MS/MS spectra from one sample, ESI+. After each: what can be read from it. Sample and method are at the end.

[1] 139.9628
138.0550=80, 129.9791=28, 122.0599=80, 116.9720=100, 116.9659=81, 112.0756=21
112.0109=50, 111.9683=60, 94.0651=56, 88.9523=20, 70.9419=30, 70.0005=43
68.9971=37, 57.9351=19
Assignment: Reads as inorganic or metal-containing ion. A better scan would help confirm this. It comes off at 296 s.

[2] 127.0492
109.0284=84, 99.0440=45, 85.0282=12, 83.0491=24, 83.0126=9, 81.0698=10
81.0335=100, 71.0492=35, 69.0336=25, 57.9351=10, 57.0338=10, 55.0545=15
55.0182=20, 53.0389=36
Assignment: Fragments with one fitting formula: 99.0440 C5H7O2+, 85.0282 C4H5O2+, 83.0491 C5H7O+, 83.0126 C4H3O2+, 81.0335 C5H5O+, 71.0492 C4H7O+, 69.0336 C4H5O+, 57.0338 C3H5O+, 55.0545 C4H7+, 55.0182 C3H3O+, 53.0389 C4H5+. It comes off at 296 s.

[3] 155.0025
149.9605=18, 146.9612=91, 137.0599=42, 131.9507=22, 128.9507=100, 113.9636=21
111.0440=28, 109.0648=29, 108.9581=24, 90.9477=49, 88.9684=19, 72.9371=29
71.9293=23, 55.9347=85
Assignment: Reads as inorganic or metal-containing ion. It comes off at 297 s.

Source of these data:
Source: Homo sapiens
Preparation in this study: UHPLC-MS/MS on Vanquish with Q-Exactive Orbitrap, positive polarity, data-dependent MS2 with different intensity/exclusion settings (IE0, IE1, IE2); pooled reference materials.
Material: breast milk
Method: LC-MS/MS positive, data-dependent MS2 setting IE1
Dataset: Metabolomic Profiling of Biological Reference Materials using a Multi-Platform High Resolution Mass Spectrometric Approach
